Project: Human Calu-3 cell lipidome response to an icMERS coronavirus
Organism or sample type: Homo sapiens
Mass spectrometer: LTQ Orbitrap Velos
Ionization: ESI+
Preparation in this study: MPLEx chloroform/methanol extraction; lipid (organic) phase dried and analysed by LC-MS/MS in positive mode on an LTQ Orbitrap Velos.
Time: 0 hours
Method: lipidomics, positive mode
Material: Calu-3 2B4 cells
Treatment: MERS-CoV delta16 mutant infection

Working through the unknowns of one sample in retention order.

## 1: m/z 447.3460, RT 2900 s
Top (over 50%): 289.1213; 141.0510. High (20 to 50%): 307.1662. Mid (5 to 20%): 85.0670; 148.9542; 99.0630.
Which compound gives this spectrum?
Ion formula probably C28H47O4+. A better scan would help confirm this. Much of the strong signal is not assigned to this ion.

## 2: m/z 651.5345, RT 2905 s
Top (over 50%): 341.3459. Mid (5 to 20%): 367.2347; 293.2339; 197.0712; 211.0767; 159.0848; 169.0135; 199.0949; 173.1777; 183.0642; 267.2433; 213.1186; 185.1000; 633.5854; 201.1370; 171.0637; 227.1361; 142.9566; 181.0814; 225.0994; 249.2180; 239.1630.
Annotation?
Ion formula C43H71O4+; adduct and structure open. A better scan would help confirm this. Much of the strong signal is not assigned to this ion.

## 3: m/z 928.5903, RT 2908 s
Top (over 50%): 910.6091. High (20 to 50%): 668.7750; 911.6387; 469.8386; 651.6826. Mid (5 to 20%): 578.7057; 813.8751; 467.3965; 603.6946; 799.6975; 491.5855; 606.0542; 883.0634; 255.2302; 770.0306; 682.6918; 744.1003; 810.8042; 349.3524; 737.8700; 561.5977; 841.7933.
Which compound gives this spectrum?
Ion formula probably C49H87NO13P+. Much of the strong signal is not assigned to this ion.

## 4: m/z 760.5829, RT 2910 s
Top (over 50%): 183.9925 [C7H5O4P+•]. High (20 to 50%): 575.5963. Mid (5 to 20%): 522.4913; 742.6703. Low (up to 5%): 701.5771.
Identity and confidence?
Ion formula probably C42H83NO8P+. A better scan would help confirm this. Confidence 0.89.

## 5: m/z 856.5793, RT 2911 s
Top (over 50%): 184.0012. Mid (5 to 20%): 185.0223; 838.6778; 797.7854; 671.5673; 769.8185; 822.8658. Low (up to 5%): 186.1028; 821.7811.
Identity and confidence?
Ion formula probably C43H85NO13P+. What was isolated is the M+2 isotope of that ion. Confidence 0.54.

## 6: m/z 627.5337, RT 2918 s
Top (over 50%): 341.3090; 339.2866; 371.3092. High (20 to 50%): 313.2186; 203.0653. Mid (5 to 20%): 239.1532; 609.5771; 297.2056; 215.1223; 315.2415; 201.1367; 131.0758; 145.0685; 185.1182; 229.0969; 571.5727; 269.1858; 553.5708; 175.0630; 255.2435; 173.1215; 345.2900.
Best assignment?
Ion formula C41H71O4+; adduct and structure open. A better scan would help confirm this. Much of the strong signal is not assigned to this ion.

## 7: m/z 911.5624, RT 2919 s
Top (over 50%): 651.6422. Mid (5 to 20%): 367.2878; 341.3969. Low (up to 5%): 650.7017; 293.1754 [C17H25O4+]; 311.3498; 283.0336; 669.8018.
Best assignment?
Ion C49H84O13P+, likely [M+H]+ of C49H83O13P; structure open. Likely class: Glycerophospholipids. A better scan would help confirm this. Confidence 0.87.

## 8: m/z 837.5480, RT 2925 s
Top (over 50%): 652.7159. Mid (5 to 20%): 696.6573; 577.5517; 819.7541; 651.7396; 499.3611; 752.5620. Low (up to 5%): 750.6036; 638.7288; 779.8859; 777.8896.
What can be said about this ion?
Ion formula probably C43H82O13P+. Another ion of the same compound would help confirm this. Much of the strong signal is not assigned to this ion.

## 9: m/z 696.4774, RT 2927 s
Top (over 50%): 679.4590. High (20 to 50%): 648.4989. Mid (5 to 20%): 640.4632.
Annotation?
Ion formula probably C42H67NO5P+. A better scan would help confirm this.

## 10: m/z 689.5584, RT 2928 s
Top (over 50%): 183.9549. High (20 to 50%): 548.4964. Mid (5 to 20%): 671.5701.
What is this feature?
Ion formula probably C38H78N2O6P+.

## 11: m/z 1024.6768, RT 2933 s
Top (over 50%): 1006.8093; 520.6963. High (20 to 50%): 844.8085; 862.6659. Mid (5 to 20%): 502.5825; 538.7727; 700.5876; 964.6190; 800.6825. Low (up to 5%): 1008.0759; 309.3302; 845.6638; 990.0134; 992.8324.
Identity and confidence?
Ion formula probably C52H98NO18+. A better scan would help confirm this. Much of the strong signal is not assigned to this ion.

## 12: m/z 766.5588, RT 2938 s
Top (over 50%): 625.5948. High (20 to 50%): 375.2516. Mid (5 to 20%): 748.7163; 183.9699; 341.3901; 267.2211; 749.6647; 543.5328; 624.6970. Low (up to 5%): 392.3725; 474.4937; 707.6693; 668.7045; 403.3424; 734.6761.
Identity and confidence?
Ion formula probably C40H81NO10P+.

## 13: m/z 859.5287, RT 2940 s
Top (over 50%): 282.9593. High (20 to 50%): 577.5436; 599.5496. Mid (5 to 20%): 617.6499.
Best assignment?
Ion formula probably C43H81NaO13P+. A better scan would help confirm this.

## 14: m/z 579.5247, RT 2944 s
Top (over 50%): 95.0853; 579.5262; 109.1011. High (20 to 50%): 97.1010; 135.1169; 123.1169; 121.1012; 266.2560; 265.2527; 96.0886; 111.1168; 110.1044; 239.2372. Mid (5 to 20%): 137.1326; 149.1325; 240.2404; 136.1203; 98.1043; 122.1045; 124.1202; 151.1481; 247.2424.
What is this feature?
Fragments with one fitting formula: 151.1481 C11H19+, 149.1325 C11H17+, 137.1326 C10H17+, 135.1169 C10H15+, 123.1169 C9H15+, 121.1012 C9H13+, 111.1168 C8H15+, 109.1011 C8H13+, 97.1010 C7H13+, 95.0853 C7H11+. Formula candidates: C39H67N2O+, score 0.16.

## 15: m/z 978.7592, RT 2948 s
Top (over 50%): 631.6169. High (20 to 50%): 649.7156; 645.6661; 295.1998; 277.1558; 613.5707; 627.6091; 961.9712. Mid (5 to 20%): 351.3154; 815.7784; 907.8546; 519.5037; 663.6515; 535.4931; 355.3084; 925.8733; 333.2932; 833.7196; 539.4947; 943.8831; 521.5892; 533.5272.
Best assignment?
Ion formula probably C57H104NO11+. A better scan would help confirm this.

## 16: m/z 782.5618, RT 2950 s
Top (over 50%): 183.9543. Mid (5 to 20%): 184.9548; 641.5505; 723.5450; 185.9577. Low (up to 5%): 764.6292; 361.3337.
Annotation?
Ion formula probably C42H82NNaO8P+. Another ion of the same compound would help confirm this.

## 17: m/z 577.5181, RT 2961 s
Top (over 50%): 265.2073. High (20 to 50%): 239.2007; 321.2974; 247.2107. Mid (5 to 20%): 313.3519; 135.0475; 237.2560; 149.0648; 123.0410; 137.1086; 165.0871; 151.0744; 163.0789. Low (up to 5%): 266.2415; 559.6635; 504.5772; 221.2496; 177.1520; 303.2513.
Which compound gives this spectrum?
Ion formula C37H69O4+; adduct and structure open. A better scan would help confirm this.

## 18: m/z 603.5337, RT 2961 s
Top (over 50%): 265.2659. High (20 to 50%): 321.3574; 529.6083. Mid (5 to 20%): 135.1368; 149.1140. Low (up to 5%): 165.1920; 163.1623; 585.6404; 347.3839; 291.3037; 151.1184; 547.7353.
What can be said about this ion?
Ion formula probably C39H71O4+. Much of the strong signal is not assigned to this ion.

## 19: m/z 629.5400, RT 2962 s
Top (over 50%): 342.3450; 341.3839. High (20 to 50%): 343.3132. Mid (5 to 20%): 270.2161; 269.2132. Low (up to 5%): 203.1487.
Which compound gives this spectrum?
Ion formula probably C41H71O4+. What was isolated is the M+2 isotope of that ion.

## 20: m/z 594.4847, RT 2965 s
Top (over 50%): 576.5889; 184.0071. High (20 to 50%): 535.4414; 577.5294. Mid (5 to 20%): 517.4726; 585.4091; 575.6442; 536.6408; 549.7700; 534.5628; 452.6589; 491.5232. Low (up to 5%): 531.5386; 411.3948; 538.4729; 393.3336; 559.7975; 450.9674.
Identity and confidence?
Ion formula C32H69NO6P+; adduct and structure open. A better scan would help confirm this. Much of the strong signal is not assigned to this ion.

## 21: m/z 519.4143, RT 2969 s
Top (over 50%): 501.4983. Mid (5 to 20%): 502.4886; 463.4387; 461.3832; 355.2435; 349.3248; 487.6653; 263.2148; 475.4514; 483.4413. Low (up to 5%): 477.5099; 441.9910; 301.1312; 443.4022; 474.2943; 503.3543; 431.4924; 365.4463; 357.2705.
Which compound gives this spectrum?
Ion formula probably C31H55N2O4+. A better scan would help confirm this. Much of the strong signal is not assigned to this ion.

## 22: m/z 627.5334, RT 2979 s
Top (over 50%): 341.3050 [C21H41O3+]. High (20 to 50%): 627.5343 [C41H71O4+ (precursor)]; 95.0853 [C7H11+]; 119.0855 [C9H11+]; 203.1795 [C15H23+]. Mid (5 to 20%): 91.0539 [C7H7+]; 133.1012 [C10H13+]; 109.1010 [C8H13+]; 105.0697 [C8H9+]; 93.0696 [C7H9+]; 123.1168 [C9H15+]; 395.3157 [C24H43O4+]; 97.1010 [C7H13+]; 131.0856 [C10H11+]; 121.1012 [C9H13+]; 117.0699 [C9H9+]; 147.1169 [C11H15+]; 107.0855 [C8H11+]; 111.1168 [C8H15+]; 145.1013 [C11H13+]; 171.1171 [C13H15+]; 137.1326 [C10H17+].
Identity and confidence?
Ion formula probably C41H71O4+.
